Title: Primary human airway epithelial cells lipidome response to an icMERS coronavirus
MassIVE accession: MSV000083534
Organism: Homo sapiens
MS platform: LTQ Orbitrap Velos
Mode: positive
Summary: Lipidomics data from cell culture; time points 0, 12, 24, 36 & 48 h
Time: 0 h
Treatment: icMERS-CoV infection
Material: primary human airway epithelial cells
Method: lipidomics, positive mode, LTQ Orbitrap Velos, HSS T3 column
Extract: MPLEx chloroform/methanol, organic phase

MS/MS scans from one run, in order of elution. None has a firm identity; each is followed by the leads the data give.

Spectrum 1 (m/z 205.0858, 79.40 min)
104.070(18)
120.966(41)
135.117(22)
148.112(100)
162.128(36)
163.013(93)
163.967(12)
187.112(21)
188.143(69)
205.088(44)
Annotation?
Formula: undetermined. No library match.

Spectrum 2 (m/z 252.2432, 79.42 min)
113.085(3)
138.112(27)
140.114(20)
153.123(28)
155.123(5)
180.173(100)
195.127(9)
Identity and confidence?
Ion formula C15H30N3+; adduct and structure open. A better scan would help confirm this. Much of the strong signal is not assigned to this ion.

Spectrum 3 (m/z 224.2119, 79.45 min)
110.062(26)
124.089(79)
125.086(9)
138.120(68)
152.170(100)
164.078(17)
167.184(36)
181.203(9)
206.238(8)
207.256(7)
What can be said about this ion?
Ion formula C13H26N3+; adduct and structure open. A better scan would help confirm this. Much of the strong signal is not assigned to this ion.

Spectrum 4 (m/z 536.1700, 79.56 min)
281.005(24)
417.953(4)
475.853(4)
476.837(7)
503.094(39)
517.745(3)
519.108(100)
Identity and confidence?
Reads as siloxane background ion. A better scan would help confirm this. Confidence 0.93.

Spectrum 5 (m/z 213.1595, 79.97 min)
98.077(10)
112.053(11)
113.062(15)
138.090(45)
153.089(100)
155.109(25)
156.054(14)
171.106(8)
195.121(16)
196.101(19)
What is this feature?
Ion formula C11H21N2O2+; adduct and structure open. A better scan would help confirm this. Much of the strong signal is not assigned to this ion.

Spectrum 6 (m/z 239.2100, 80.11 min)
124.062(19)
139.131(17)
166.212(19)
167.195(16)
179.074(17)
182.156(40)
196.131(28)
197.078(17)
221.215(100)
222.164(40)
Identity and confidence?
Formula: undetermined. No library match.

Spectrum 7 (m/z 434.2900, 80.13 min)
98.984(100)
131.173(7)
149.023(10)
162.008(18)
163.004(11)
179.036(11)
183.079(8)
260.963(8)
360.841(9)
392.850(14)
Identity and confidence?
Tentative composition C25H40NO5+. A better scan would help confirm this. Much of the strong signal is not assigned to this ion.

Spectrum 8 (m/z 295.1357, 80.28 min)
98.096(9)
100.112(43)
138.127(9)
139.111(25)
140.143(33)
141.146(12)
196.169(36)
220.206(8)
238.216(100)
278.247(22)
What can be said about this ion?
Small ions: 100.112 C6H14N+, 98.096 C6H12N+. Formula: undetermined. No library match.

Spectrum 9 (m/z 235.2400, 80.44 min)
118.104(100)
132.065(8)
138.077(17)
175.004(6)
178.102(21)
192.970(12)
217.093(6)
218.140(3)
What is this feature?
Formula: undetermined. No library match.

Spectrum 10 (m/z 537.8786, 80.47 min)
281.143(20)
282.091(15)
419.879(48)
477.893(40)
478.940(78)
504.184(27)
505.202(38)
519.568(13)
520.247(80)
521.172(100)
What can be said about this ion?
Reads as inorganic or metal-containing ion. A better scan would help confirm this. Confidence 0.78.

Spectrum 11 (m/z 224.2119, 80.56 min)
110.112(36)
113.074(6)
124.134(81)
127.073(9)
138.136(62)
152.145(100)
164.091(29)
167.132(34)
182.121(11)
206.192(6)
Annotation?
Ion formula C13H26N3+; adduct and structure open. A better scan would help confirm this. Much of the strong signal is not assigned to this ion.

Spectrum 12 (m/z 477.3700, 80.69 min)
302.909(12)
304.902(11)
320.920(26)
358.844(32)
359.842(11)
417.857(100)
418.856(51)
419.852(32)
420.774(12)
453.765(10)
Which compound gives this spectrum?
Formula: undetermined. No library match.

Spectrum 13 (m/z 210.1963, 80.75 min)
113.107(63) C6H13N2+
125.096(21)
151.123(100) C9H15N2+
153.138(34) C9H17N2+
154.122(32)
154.142(43)
168.138(74)
187.977(18)
193.169(65) C12H21N2+
194.153(32)
What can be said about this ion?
Likely formula C12H23N3 ([M+H]+, ion C12H24N3+). A better scan would help confirm this. Confidence 0.79.

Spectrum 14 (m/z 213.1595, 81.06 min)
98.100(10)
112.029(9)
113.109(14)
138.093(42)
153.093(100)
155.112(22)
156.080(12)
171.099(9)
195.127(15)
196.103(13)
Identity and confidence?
Ion formula C11H21N2O2+; adduct and structure open. A better scan would help confirm this. Much of the strong signal is not assigned to this ion.

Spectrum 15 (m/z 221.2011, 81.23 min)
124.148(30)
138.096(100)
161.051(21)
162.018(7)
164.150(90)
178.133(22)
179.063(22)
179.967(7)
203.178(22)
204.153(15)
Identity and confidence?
Ion formula C14H25N2+; adduct and structure open. Another ion of the same compound would help confirm this. Much of the strong signal is not assigned to this ion.

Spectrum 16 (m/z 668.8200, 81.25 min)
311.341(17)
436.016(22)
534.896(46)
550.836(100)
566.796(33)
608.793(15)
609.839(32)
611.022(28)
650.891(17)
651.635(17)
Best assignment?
Reads as inorganic or metal-containing ion. A better scan would help confirm this. Confidence 0.78.

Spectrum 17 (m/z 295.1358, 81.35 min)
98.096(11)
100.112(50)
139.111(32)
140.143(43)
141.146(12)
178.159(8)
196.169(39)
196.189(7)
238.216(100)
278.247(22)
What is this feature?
Small ions: 100.112 C6H14N+, 98.096 C6H12N+. Formula: undetermined. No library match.

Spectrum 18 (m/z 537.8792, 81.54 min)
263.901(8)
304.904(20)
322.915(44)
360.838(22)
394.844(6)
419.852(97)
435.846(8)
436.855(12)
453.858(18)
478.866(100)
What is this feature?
Reads as inorganic or metal-containing ion. Confidence 0.80.

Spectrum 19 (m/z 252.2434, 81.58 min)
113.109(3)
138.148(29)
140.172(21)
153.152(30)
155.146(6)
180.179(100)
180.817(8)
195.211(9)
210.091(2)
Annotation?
Ion formula C15H30N3+; adduct and structure open. A better scan would help confirm this. Much of the strong signal is not assigned to this ion.

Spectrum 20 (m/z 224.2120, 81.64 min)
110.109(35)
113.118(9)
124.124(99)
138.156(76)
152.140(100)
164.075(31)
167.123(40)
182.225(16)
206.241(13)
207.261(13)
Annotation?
Ion formula C13H26N3+; adduct and structure open. A better scan would help confirm this. Much of the strong signal is not assigned to this ion.

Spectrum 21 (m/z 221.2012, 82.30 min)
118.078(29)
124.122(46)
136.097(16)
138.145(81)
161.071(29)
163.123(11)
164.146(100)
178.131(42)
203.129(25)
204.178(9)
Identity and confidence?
Tentative composition C14H25N2+. Another ion of the same compound would help confirm this. Much of the strong signal is not assigned to this ion.

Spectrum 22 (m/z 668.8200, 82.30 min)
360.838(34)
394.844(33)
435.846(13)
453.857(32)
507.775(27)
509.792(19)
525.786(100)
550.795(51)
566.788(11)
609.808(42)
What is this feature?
Reads as inorganic or metal-containing ion. Confidence 0.80.

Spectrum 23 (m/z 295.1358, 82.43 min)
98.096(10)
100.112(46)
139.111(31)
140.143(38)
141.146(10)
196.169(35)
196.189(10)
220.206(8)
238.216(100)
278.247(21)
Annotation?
Small ions: 100.112 C6H14N+, 98.096 C6H12N+. Formula: undetermined. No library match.

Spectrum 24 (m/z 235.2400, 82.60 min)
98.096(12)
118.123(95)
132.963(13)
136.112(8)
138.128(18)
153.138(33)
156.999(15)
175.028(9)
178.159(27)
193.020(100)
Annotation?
The ion at 118.123 would be the monomer if this is a proton-bound dimer. Formula: undetermined. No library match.

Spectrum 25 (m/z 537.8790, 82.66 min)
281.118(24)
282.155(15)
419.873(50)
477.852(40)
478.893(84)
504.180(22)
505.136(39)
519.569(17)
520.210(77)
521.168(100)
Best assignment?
Reads as inorganic or metal-containing ion. A better scan would help confirm this. Confidence 0.78.

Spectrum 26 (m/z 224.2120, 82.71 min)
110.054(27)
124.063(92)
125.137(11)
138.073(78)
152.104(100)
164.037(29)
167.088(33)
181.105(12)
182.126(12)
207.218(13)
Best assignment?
Ion formula C13H26N3+; adduct and structure open. A better scan would help confirm this. Much of the strong signal is not assigned to this ion.

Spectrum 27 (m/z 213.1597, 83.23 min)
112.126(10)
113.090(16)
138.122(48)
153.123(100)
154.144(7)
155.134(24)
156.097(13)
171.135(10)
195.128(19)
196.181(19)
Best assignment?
Ion formula C11H21N2O2+; adduct and structure open. A better scan would help confirm this. Much of the strong signal is not assigned to this ion.

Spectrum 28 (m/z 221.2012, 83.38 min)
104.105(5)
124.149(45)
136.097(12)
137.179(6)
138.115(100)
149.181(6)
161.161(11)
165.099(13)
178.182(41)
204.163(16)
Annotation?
Tentative composition C14H25N2+. Much of the strong signal is not assigned to this ion.

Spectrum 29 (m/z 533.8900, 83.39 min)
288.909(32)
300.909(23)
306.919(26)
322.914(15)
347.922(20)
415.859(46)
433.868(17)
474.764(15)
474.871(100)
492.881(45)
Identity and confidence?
Reads as inorganic or metal-containing ion. Confidence 0.80.

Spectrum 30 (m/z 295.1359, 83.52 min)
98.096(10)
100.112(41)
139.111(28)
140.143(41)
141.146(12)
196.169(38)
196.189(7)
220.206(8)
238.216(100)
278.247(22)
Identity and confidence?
Small ions: 100.112 C6H14N+, 98.096 C6H12N+. Formula: undetermined. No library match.
